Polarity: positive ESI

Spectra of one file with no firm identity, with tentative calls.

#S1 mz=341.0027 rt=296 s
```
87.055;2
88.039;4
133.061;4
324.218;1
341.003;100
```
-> Best ion formula, uncertain: C14H10N2NaO3S2+. Another ion of the same compound would help confirm this.

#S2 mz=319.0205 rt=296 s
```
258.999;12 <C12H7N2OS2+ (C2H4O2 lost)>
305.005;100 <C13H9N2O3S2+ (CH2 lost)>
319.020;27 <precursor>
```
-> Likely formula C14H10N2O3S2 ([M+H]+, ion C14H11N2O3S2+). Estimated probability 0.80.

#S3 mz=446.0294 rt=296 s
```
201.112;5
219.988;5 <C10H6NOS2+>
258.999;9 <C12H7N2OS2+>
261.015;3
290.269;5
305.005;100 <C13H9N2O3S2+>
317.041;6 <C15H13N2O2S2+>
342.036;32 <C16H12N3O2S2+>
343.020;24 <C16H11N2O3S2+>
358.998;21 <C16H11N2O2S3+ (C3H5NO2 lost)>
366.036;4 <C18H12N3O2S2+ (CH4O2S lost)>
368.052;7 <C18H14N3O2S2+ (CH2O2S lost)>
400.024;3
402.039;4 <C18H16N3O2S3+ (CO2 lost)>
412.042;29 <C19H14N3O4S2+ (H2S lost)>
446.029;54 <precursor>
```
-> Best ion formula, uncertain: C19H16N3O4S3+. Estimated probability 0.71.

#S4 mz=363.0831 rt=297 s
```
154.068;4 <C8H12NS+>
182.063;3 <C9H12NOS+>
190.032;8 <C10H8NOS+>
198.058;41 <C9H12NO2S+>
210.058;74 <C10H12NO2S+>
244.046;11 <C10H14NO2S2+>
363.083;100 <precursor>
```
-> Likely formula C17H18N2O3S2 ([M+H]+, ion C17H19N2O3S2+). Estimated probability 0.82.

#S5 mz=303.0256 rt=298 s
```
82.995;1 <C4H3S+>
141.978;4 <C5H4NS2+>
165.978;1 <C7H4NS2+>
183.988;5 <C7H6NOS2+>
261.015;9 <C12H9N2OS2+ (C2H2O lost)>
285.015;8 <C14H9N2OS2+ (H2O lost)>
303.026;100 <precursor>
```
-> Likely formula C14H10N2O2S2 ([M+H]+, ion C14H11N2O2S2+). Estimated probability 0.83.

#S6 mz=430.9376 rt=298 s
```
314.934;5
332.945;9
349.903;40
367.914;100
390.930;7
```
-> Likely inorganic or metal-containing ion. Estimated probability 0.65.

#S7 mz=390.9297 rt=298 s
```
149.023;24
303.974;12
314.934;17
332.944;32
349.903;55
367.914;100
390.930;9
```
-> Likely inorganic or metal-containing ion. Estimated probability 0.65.

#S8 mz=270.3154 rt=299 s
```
102.128;1 <C6H16N+>
186.221;7 <C12H28N+ (C6H12 lost)>
270.315;100 <precursor>
```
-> Composition C18H40N+; not identified further. Estimated probability 1.00.

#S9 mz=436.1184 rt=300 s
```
142.032;8 <C6H8NOS+>
142.068;21 <C7H12NS+>
173.071;4
190.032;70 <C10H8NOS+>
222.004;3
224.020;10 <C10H10NOS2+>
230.067;16 <C10H16NOS2+>
257.078;4
261.069;3
277.046;4
295.057;100 <C13H15N2O2S2+>
436.118;39 <precursor>
```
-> Likely formula C20H25N3O2S3 ([M+H]+, ion C20H26N3O2S3+). Estimated probability 0.73.
Ranked candidates for C20H25N3O2S3 [M+H]+: C=CC1(C)CSC(CC(O)C2CSC(C3CSC(c4ccccc4O)=N3)N2)=N1 (in silico), p=13%; C=C1CSC(C(C)(C)C(O)C2CSC(C3CSC(c4ccccc4O)=N3)N2)=N1 (in silico), p=5%; none of these, p=82%

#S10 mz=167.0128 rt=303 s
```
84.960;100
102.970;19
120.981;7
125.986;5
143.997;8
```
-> Reads as calcium adduct ion (CaC5H7N2O2+). Estimated probability 0.89.

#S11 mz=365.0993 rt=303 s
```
81.070;12 <C6H9+>
115.058;8 <C6H11S+>
161.071;15 <C9H9N2O+>
182.063;3 <C9H12NOS+>
190.032;68 <C10H8NOS+>
200.074;27 <C9H14NO2S+>
207.059;34 <C10H11N2OS+>
212.074;43 <C10H14NO2S+>
246.062;7 <C10H16NO2S2+>
321.109;5 <C16H21N2OS2+ (CO2 lost)>
365.099;100 <precursor>
```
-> Likely formula C17H20N2O3S2 ([M+H]+, ion C17H21N2O3S2+). Estimated probability 0.86.

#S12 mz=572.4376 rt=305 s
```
83.086;9 <C6H11+>
85.101;42 <C6H13+>
87.044;7 <C4H7O2+>
89.060;100 <C4H9O2+>
99.117;6 <C7H15+>
117.091;7 <C6H13O2+>
133.086;68 <C6H13O3+>
141.164;7 <C10H21+>
177.112;22 <C8H17O4+>
221.139;4 <C10H21O5+>
229.216;6 <C14H29O2+>
273.242;5 <C16H33O3+>
290.269;8 <C16H36NO3+>
415.254;5 <C18H39O10+>
555.410;14 <C28H59O10+ (NH3 lost)>
572.438;8 <precursor>
```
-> Tentatively CCCCCCCCCCOCCOCCOCCOCCOCCOCCOCCOCCOCCO or a related isomer (C28H58O10, [M+NH4]+). Estimated probability 0.52.
Ranked candidates for C28H58O10 [M+NH4]+: CCCCCCCCCCOCCOCCOCCOCCOCCOCCOCCOCCOCCO, p=52%; CC(C)CCCCCCCOCCOCCOCCOCCOCCOCCOCCOCCOCCO, p=4%; none of these, p=44%

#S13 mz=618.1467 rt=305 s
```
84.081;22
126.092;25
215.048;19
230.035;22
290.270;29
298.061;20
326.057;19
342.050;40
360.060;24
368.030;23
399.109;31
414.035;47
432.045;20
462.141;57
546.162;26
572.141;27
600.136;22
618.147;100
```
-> Losses from the precursor: H2O to 600.136, CH2O2 to 572.141. Fragments with one fitting formula: 126.092 C7H12NO+, 84.081 C5H10N+. Possible markers: 84.081 (lysine or pipecolate immonium). Tentative formulas, best first: C20H34N3O15P2+, score 0.29. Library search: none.

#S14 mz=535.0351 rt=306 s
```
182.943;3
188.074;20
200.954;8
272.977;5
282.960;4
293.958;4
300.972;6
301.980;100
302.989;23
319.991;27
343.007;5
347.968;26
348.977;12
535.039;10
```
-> Likely inorganic or metal-containing ion. Estimated probability 0.80.

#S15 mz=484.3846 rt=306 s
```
83.086;9 <C6H11+>
85.101;45 <C6H13+>
87.044;4
89.060;100 <C4H9O2+>
99.117;5 <C7H15+>
117.091;6 <C6H13O2+>
133.086;70 <C6H13O3+>
141.164;7 <C10H21+>
177.112;22 <C8H17O4+>
221.138;4 <C10H21O5+>
229.216;6 <C14H29O2+>
273.242;8
283.175;3
295.057;4
297.053;7
327.201;15 <C14H31O8+>
467.358;27 <C24H51O8+ (NH3 lost)>
```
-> Tentatively CCCCCCCCCCOCCOCCOCCOCCOCCOCCOCCO or a related isomer (C24H50O8, [M+NH4]+). Estimated probability 0.65.
Ranked candidates for C24H50O8 [M+NH4]+: CCCCCCCCCCOCCOCCOCCOCCOCCOCCOCCO, p=65%; none of these, p=35%

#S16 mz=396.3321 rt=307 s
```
83.086;9 <C6H11+>
85.101;46 <C6H13+>
89.060;100 <C4H9O2+>
99.117;5 <C7H15+>
133.086;72 <C6H13O3+>
141.164;5 <C10H21+>
151.096;6 <C6H15O4+>
177.112;15 <C8H17O4+>
195.122;4 <C8H19O5+>
229.216;4
239.149;39 <C10H23O6+>
273.242;3
379.305;54 <C20H43O6+ (NH3 lost)>
```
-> Tentatively 2-[2-[2-[2-(2-decoxyethoxy)ethoxy]ethoxy]ethoxy]ethanol, CCCCCCCCCCOCCOCCOCCOCCOCCO or a related isomer (C20H42O6, [M+NH4]+). Class: Organooxygen compounds. Estimated probability 0.51.
Ranked candidates for C20H42O6 [M+NH4]+: 2-[2-[2-[2-(2-decoxyethoxy)ethoxy]ethoxy]ethoxy]ethanol, CCCCCCCCCCOCCOCCOCCOCCOCCO, p=51%; CCCCC(C)CCCCOCCOCCOCCOCCOCCO, p=6%; CCCCCCC(C)CCOCCOCCOCCOCCOCCO, p=5%; CC(C)CCCCCCCOCCOCCOCCOCCOCCO, p=4%; CCCCCC(C)CCCOCCOCCOCCOCCOCCO, p=4%; none of these, p=30%

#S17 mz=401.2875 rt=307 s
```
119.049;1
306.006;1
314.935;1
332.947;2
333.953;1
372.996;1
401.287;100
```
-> Composition C20H42NaO6+; not identified further. Another ion of the same compound would help confirm this.

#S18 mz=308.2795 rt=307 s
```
83.086;4 <C6H11+>
85.101;54 <C6H13+>
89.060;90
99.117;5 <C7H15+>
107.070;6 <C4H11O3+>
133.086;31
151.096;100 <C6H15O4+>
291.253;40 <C16H35O4+ (NH3 lost)>
```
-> Tentatively 2-[2-(2-decoxyethoxy)ethoxy]ethanol, CCCCCCCCCCOCCOCCOCCO or a related isomer (C16H34O4, [M+NH4]+). Class: Organooxygen compounds. Estimated probability 0.56.
Ranked candidates for C16H34O4 [M+NH4]+: 2-[2-(2-decoxyethoxy)ethoxy]ethanol, CCCCCCCCCCOCCOCCOCCO, p=56%; 2-[2-[2-(8-methylnonoxy)ethoxy]ethoxy]ethanol, CC(C)CCCCCCCOCCOCCOCCO, p=11%; none of these, p=33%

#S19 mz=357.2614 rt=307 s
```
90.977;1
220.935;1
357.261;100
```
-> Composition C18H38NaO5+; not identified further. Another ion of the same compound would help confirm this.

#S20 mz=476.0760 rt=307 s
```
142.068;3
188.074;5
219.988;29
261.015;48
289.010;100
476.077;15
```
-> Tentative formulas, best first: C20H18N3O9S+, score 0.47. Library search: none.

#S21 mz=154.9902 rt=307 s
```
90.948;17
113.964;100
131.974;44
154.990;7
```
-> Likely inorganic or metal-containing ion. Estimated probability 0.80.

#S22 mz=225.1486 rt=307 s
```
81.070;1 <C6H9+>
95.049;1 <C6H7O+>
127.112;1 <C8H15O+ (C5H6O2 lost)>
140.047;1 <C7H8O3+•>
197.153;1 <C12H21O2+ (CO lost)>
225.148;100 <precursor>
```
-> Likely formula C13H20O3 ([M+H]+, ion C13H21O3+). Estimated probability 0.73.

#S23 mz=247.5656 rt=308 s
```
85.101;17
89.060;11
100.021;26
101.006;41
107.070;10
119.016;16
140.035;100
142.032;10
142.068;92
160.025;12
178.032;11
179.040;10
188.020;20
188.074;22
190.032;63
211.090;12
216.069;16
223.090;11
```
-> No formula scored well. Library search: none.

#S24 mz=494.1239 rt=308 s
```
100.021;15 <C4H6NS+>
114.037;7 <C5H8NS+>
128.016;9 <C5H6NOS+>
130.032;4 <C5H8NOS+>
142.032;19 <C6H8NOS+>
160.025;29 <C6H10NS2+>
178.032;5 <C9H8NOS+>
188.020;52 <C7H10NOS2+>
190.032;30 <C10H8NOS+>
219.059;10 <C11H11N2OS+>
222.004;7 <C10H8NOS2+>
224.020;17 <C10H10NOS2+>
232.082;4 <C10H18NOS2+>
244.082;4 <C11H18NOS2+>
289.046;4 <C14H13N2OS2+>
307.057;100 <C14H15N2O2S2+>
450.133;6 <C21H28N3O2S3+ (CO2 lost)>
494.123;60 <precursor>
```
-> Likely formula C22H27N3O4S3 ([M+H]+, ion C22H28N3O4S3+). Estimated probability 0.81.
Ranked candidates for C22H27N3O4S3 [M+H]+: CC1(C(=O)O)CSC(C(C)(C)C(O)C2CSC(C3CSC(c4ccccc4C=O)=N3)N2)=N1 (in silico), p=7%; CN1C(C(=O)C(C)(C)C2=NC(C)(C(=O)O)CS2)CSC1C1CSC(c2ccccc2O)=N1 (in silico), p=3%; none of these, p=90%

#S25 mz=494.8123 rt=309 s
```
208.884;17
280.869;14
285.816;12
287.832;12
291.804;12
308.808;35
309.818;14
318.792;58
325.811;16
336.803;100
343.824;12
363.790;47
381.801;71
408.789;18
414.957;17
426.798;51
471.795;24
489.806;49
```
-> Likely inorganic or metal-containing ion. Estimated probability 0.80.
